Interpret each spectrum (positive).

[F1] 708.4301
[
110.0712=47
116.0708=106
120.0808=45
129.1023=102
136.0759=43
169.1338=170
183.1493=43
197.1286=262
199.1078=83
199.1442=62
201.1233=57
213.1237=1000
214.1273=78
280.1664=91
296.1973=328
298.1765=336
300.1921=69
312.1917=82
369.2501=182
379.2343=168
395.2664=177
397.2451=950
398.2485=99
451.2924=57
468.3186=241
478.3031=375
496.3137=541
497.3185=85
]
[M+H]+ of C34H57N7O9; probably CC(C)C(NC(=O)C(NC(=O)C1CCCN1C(=O)C(N)C(C)O)C(C)C)C(=O)NC(C(=O)N1CCCC1C(=O)N1CCCC1C(=O)O)C(C)C or a near isomer. Class: Polypeptides. Estimated probability 0.79. RT 2.9 min.
Ranked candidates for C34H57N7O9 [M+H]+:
  CC(C)C(NC(=O)C(NC(=O)C1CCCN1C(=O)C(N)C(C)O)C(C)C)C(=O)NC(C(=O)N1CCCC1C(=O)N1CCCC1C(=O)O)C(C)C, p=0.79
  not listed, p=0.21
Assigned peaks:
  110.0712 C5H8N3+
  116.0708 C5H10NO2+
  136.0759 C8H10NO+
  169.1338 C9H17N2O+
  183.1493 C10H19N2O+
  197.1286 C10H17N2O2+
  199.1078 C9H15N2O3+
  199.1442 C10H19N2O2+
  201.1233 C9H17N2O3+
  213.1237 C10H17N2O3+
  280.1664 C14H22N3O3+
  296.1973 C15H26N3O3+
  298.1765 C14H24N3O4+
  300.1921 C14H26N3O4+
  312.1917 C15H26N3O4+
  395.2664 C20H35N4O4+
  496.3137 C24H42N5O6+

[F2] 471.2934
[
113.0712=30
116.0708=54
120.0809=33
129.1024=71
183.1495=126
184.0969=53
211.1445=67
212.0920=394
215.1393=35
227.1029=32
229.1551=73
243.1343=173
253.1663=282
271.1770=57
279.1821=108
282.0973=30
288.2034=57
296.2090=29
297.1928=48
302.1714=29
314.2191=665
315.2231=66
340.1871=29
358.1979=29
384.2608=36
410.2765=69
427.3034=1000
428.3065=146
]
Mass differences fit CO2 to 427.3034. By mass alone: 116.0708 C5H10NO2+. No confident formula. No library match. RT 2.9 min.

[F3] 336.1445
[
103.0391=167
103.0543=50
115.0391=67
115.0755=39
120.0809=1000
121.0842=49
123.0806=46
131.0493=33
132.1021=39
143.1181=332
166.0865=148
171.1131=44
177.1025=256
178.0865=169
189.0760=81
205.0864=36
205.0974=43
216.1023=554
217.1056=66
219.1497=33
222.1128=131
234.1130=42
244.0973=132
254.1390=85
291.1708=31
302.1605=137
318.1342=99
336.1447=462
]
Tentative composition C17H22NO6+. A better scan would help confirm this. Estimated probability 0.89. RT 2.9 min.
Assigned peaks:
  103.0391 C4H7O3+
  103.0543 C8H7+
  115.0391 C5H7O3+
  123.0806 C8H11O+
  166.0865 C9H12NO2+
  178.0865 C10H12NO2+
  189.0760 C8H13O5+
  216.1023 C13H14NO2+
  222.1128 C12H16NO3+
  234.1130 C13H16NO3+
  244.0973 C14H14NO3+
  254.1390 C13H20NO4+
  318.1342 C17H20NO5+
  336.1447 precursor

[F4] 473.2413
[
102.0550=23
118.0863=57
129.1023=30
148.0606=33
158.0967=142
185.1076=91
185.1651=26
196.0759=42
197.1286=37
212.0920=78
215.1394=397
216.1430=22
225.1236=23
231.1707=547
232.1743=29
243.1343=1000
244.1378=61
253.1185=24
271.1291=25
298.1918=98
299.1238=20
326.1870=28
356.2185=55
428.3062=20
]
Ion C24H33N4O6+, likely [M+H]+ of C24H32N4O6; structure open. A better scan would help confirm this. Estimated probability 0.85. RT 2.9 min.
Assigned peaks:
  118.0863 C5H12NO2+
  158.0967 C11H12N+
  185.1076 C12H13N2+
  196.0759 C13H10NO+
  212.0920 C10H14NO4+
  215.1394 C10H19N2O3+
  231.1707 C11H23N2O3+
  243.1343 C11H19N2O4+
  298.1918 C18H24N3O+

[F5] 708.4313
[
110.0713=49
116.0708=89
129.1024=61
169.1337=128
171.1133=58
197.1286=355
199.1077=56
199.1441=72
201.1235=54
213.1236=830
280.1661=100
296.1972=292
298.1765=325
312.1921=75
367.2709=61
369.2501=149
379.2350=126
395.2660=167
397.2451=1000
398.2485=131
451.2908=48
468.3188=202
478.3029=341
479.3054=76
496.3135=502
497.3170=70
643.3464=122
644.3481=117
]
[M+H]+ of C34H57N7O9; probably CC(C)C(NC(=O)C(NC(=O)C1CCCN1C(=O)C(N)C(C)O)C(C)C)C(=O)NC(C(=O)N1CCCC1C(=O)N1CCCC1C(=O)O)C(C)C or a near isomer. Class: Polypeptides. Estimated probability 0.79. RT 3.0 min.
Ranked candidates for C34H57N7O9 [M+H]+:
  CC(C)C(NC(=O)C(NC(=O)C1CCCN1C(=O)C(N)C(C)O)C(C)C)C(=O)NC(C(=O)N1CCCC1C(=O)N1CCCC1C(=O)O)C(C)C, p=0.79
  not listed, p=0.21
Assigned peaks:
  110.0713 C5H8N3+
  116.0708 C5H10NO2+
  169.1337 C9H17N2O+
  171.1133 C8H15N2O2+
  197.1286 C10H17N2O2+
  199.1077 C9H15N2O3+
  199.1441 C10H19N2O2+
  201.1235 C9H17N2O3+
  213.1236 C10H17N2O3+
  280.1661 C14H22N3O3+
  296.1972 C15H26N3O3+
  298.1765 C14H24N3O4+
  312.1921 C15H26N3O4+
  367.2709 C19H35N4O3+
  379.2350 C19H31N4O4+
  395.2660 C20H35N4O4+
  496.3135 C24H42N5O6+

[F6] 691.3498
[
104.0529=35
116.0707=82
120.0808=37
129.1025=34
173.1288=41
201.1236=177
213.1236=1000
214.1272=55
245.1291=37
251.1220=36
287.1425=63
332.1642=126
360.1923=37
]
Tentative composition C33H51N6O8S+. Class: Polypeptides. Estimated probability 0.89. RT 3.1 min.
Assigned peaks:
  116.0707 C5H10NO2+
  173.1288 C8H17N2O2+
  201.1236 C9H17N2O3+
  213.1236 C10H17N2O3+

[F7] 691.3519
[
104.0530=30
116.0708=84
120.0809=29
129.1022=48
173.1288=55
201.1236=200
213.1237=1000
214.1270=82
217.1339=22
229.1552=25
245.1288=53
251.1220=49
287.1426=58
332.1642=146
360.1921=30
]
Tentative composition C33H51N6O8S+. Class: Polypeptides. Estimated probability 0.89. RT 3.1 min.
Assigned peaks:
  116.0708 C5H10NO2+
  173.1288 C8H17N2O2+
  201.1236 C9H17N2O3+
  213.1237 C10H17N2O3+
  245.1288 C14H17N2O2+
  251.1220 C13H19N2OS+

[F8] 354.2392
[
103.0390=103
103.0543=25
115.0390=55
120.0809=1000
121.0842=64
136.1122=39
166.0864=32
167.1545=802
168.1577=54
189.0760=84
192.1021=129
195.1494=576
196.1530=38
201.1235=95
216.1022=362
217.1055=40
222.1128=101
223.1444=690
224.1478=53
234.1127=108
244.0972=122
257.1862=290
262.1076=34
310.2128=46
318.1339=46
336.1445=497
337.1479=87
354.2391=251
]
Ion C18H32N3O4+, likely [M+H]+ of C18H31N3O4; structure open. Estimated probability 0.84. RT 3.1 min.
Assigned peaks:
  103.0390 C4H7O3+
  115.0390 C5H7O3+
  167.1545 C10H19N2+
  192.1021 C11H14NO2+
  195.1494 C11H19N2O+
  201.1235 C9H17N2O3+
  222.1128 C12H16NO3+
  223.1444 C12H19N2O2+
  257.1862 C13H25N2O3+
  310.2128 C16H28N3O3+
  354.2391 precursor

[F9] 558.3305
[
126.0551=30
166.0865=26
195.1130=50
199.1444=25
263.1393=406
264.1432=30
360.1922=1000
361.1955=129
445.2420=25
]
[M+H]+ of C29H43N5O6; probably CC(C)C(N)C(=O)NC(C(=O)N1CCCC1C(=O)N1CCCC1C(=O)NC(Cc1ccccc1)C(=O)O)C(C)C or a near isomer. Class: Polypeptides. Estimated probability 0.78. RT 3.2 min.
Ranked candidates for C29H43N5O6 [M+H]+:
  CC(C)C(N)C(=O)NC(C(=O)N1CCCC1C(=O)N1CCCC1C(=O)NC(Cc1ccccc1)C(=O)O)C(C)C, p=0.78
  not listed, p=0.22
Assigned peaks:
  195.1130 C10H15N2O2+
  263.1393 C14H19N2O3+
  360.1922 C19H26N3O4+

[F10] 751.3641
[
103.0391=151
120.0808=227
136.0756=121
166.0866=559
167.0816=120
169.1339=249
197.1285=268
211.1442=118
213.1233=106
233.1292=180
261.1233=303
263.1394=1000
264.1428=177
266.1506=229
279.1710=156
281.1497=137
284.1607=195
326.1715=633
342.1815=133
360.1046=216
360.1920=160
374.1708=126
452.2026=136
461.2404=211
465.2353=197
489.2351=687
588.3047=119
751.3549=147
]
[M+H]+ of C38H50N6O10; a weak lead is CC(C)C(NC(=O)C1CCCN1C(=O)C(N)Cc1ccc(O)cc1)C(=O)NC(CCC(=O)O)C(=O)N1CCCC1C(=O)NC(Cc1ccccc1)C(=O)O or something close to it. Class: Carboxylic acids and derivatives. Estimated probability 0.51. RT 3.3 min.
Ranked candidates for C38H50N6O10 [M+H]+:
  CC(C)C(NC(=O)C1CCCN1C(=O)C(N)Cc1ccc(O)cc1)C(=O)NC(CCC(=O)O)C(=O)N1CCCC1C(=O)NC(Cc1ccccc1)C(=O)O, p=0.22
  CC(C)C(NC(=O)C(N)Cc1ccc(O)cc1)C(=O)N1CCCC1C(=O)NC(CCC(=O)O)C(=O)N1CCCC1C(=O)NC(Cc1ccccc1)C(=O)O, p=0.05
  not listed, p=0.73
Assigned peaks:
  103.0391 C4H7O3+
  136.0756 C8H10NO+
  166.0866 C9H12NO2+
  167.0816 C8H11N2O2+
  169.1339 C9H17N2O+
  197.1285 C10H17N2O2+
  211.1442 C11H19N2O2+
  213.1233 C10H17N2O3+
  233.1292 C13H17N2O2+
  261.1233 C14H17N2O3+
  263.1394 C14H19N2O3+
  266.1506 C13H20N3O3+
  279.1710 C15H23N2O3+
  281.1497 C14H21N2O4+
  284.1607 C13H22N3O4+
  326.1715 C15H24N3O5+
  342.1815 C19H24N3O3+
  360.1046 C13H18N3O9+
  360.1920 C19H26N3O4+
  374.1708 C19H24N3O5+
  452.2026 C21H30N3O8+
  465.2353 C22H33N4O7+
  489.2351 C24H33N4O7+

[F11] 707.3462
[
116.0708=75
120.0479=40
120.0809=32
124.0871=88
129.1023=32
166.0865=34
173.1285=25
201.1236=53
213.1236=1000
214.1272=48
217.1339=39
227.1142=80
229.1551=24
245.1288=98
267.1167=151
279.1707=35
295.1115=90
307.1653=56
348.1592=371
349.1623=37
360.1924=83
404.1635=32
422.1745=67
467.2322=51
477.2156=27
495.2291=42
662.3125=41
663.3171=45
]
Ion C33H51N6O9S+, likely [M+H]+ of C33H50N6O9S; structure open. Class: Polypeptides. Estimated probability 0.89. RT 3.3 min.
Ranked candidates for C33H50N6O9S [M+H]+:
  CC(C)C(NC(=O)C(N)C(C)O)C(=O)NC(CCS(C)=O)C(=O)NC(Cc1ccccc1)C(=O)N1CCCC1C(=O)N1CCCC1C(=O)O (in silico), p=0.11
  not listed, p=0.89
Assigned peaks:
  116.0708 C5H10NO2+
  124.0871 C6H10N3+
  201.1236 C9H17N2O3+
  213.1236 C10H17N2O3+
  227.1142 C9H15N4O3+
  245.1288 C14H17N2O2+
  307.1653 C16H23N2O4+
  422.1745 C20H28N3O5S+
  663.3171 C31H47N6O8S+

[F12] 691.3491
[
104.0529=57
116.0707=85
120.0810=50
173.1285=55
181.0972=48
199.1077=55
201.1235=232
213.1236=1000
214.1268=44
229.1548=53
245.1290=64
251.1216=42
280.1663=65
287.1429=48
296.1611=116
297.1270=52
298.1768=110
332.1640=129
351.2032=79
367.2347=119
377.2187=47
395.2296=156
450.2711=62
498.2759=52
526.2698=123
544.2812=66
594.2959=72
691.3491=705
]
Tentative composition C33H51N6O8S+. Estimated probability 0.70. RT 3.4 min.
Assigned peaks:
  104.0529 C4H10NS+
  116.0707 C5H10NO2+
  173.1285 C8H17N2O2+
  181.0972 C9H13N2O2+
  199.1077 C9H15N2O3+
  201.1235 C9H17N2O3+
  213.1236 C10H17N2O3+
  229.1548 C11H21N2O3+
  245.1290 C14H17N2O2+
  251.1216 C13H19N2OS+
  280.1663 C14H22N3O3+
  296.1611 C14H22N3O4+
  298.1768 C14H24N3O4+
  351.2032 C17H27N4O4+
  367.2347 C18H31N4O4+
  395.2296 C19H31N4O5+
  450.2711 C22H36N5O5+
  594.2959 C28H44N5O7S+
  691.3491 precursor

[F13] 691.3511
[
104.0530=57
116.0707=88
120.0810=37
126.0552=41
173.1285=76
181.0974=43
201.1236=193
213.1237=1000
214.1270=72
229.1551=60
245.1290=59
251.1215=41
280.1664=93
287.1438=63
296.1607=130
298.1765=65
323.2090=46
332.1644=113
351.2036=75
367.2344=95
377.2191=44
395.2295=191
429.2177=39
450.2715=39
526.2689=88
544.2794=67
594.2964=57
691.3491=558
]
Tentative composition C33H51N6O8S+. Estimated probability 0.70. RT 3.4 min.
Assigned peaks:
  104.0530 C4H10NS+
  116.0707 C5H10NO2+
  126.0552 C6H8NO2+
  173.1285 C8H17N2O2+
  181.0974 C9H13N2O2+
  201.1236 C9H17N2O3+
  213.1237 C10H17N2O3+
  229.1551 C11H21N2O3+
  245.1290 C14H17N2O2+
  251.1215 C13H19N2OS+
  280.1664 C14H22N3O3+
  296.1607 C14H22N3O4+
  298.1765 C14H24N3O4+
  323.2090 C16H27N4O3+
  351.2036 C17H27N4O4+
  377.2191 C19H29N4O4+
  395.2295 C19H31N4O5+
  594.2964 C28H44N5O7S+
  691.3491 precursor

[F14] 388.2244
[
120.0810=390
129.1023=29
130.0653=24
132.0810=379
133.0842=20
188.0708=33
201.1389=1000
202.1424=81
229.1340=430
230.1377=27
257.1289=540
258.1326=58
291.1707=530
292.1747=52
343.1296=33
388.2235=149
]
Ion C21H30N3O4+, likely [M+H]+ of C21H29N3O4; structure open. Class: Carboxylic acids and derivatives. Estimated probability 0.87. RT 3.4 min.
Assigned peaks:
  132.0810 C9H10N+
  201.1389 C13H17N2+
  229.1340 C14H17N2O+
  257.1289 C15H17N2O2+
  291.1707 C16H23N2O3+
  388.2235 precursor

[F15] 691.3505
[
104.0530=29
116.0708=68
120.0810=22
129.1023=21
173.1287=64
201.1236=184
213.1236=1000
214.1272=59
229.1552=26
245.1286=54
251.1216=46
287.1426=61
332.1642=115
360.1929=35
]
Tentative composition C33H51N6O8S+. Class: Polypeptides. Estimated probability 0.89. RT 3.6 min.
Assigned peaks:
  116.0708 C5H10NO2+
  173.1287 C8H17N2O2+
  201.1236 C9H17N2O3+
  213.1236 C10H17N2O3+
  245.1286 C14H17N2O2+
  251.1216 C13H19N2OS+

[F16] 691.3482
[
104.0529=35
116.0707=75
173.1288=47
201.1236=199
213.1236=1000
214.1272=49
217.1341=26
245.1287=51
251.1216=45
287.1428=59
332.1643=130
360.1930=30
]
Tentative composition C33H51N6O8S+. Class: Polypeptides. Estimated probability 0.89. RT 3.6 min.
Assigned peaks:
  116.0707 C5H10NO2+
  173.1288 C8H17N2O2+
  201.1236 C9H17N2O3+
  213.1236 C10H17N2O3+
  245.1287 C14H17N2O2+
  251.1216 C13H19N2OS+

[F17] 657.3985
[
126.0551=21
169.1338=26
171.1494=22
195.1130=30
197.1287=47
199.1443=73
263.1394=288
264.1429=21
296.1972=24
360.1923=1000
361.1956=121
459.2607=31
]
[M+H]+ of C34H52N6O7; probably CC(C)C(N)C(=O)NC(C(=O)NC(C(=O)N1CCCC1C(=O)N1CCCC1C(=O)NC(Cc1ccccc1)C(=O)O)C(C)C)C(C)C or a near isomer. Class: Polypeptides. Estimated probability 0.72. RT 3.6 min.
Ranked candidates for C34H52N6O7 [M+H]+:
  CC(C)C(N)C(=O)NC(C(=O)NC(C(=O)N1CCCC1C(=O)N1CCCC1C(=O)NC(Cc1ccccc1)C(=O)O)C(C)C)C(C)C, p=0.72
  not listed, p=0.28
Assigned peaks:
  197.1287 C10H17N2O2+
  199.1443 C10H19N2O2+
  263.1394 C14H19N2O3+
  360.1923 C19H26N3O4+

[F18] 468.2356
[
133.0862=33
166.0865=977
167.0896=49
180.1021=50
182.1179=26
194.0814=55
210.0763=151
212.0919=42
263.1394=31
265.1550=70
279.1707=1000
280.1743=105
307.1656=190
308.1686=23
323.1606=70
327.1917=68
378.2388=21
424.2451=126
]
Tentative composition C22H34N3O8+. A better scan would help confirm this. Estimated probability 0.50. RT 3.7 min.
Assigned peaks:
  166.0865 C9H12NO2+
  180.1021 C10H14NO2+
  194.0814 C10H12NO3+
  210.0763 C10H12NO4+
  212.0919 C10H14NO4+
  265.1550 C14H21N2O3+
  279.1707 C15H23N2O3+
  307.1656 C16H23N2O4+
  323.1606 C16H23N2O5+
  327.1917 C16H27N2O5+
  424.2451 C21H34N3O6+

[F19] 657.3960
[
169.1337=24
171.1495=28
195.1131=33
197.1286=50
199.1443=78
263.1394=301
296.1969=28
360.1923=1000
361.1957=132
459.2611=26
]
[M+H]+ of C34H52N6O7; probably CC(C)C(N)C(=O)NC(C(=O)NC(C(=O)N1CCCC1C(=O)N1CCCC1C(=O)NC(Cc1ccccc1)C(=O)O)C(C)C)C(C)C or a near isomer. Class: Polypeptides. Estimated probability 0.72. RT 3.7 min.
Ranked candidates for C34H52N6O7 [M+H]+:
  CC(C)C(N)C(=O)NC(C(=O)NC(C(=O)N1CCCC1C(=O)N1CCCC1C(=O)NC(Cc1ccccc1)C(=O)O)C(C)C)C(C)C, p=0.72
  not listed, p=0.28
Assigned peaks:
  197.1286 C10H17N2O2+
  199.1443 C10H19N2O2+
  263.1394 C14H19N2O3+
  360.1923 C19H26N3O4+

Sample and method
Source: Variovorax sp. GV051
Mass spectrometer: Q Exactive
Medium: R2A
Method: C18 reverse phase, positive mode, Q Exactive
Material: culture supernatant
Extract: methanol-water (1:1)
Strain: Variovorax sp. GV051
Title: Populus trees 153 microbial isolates
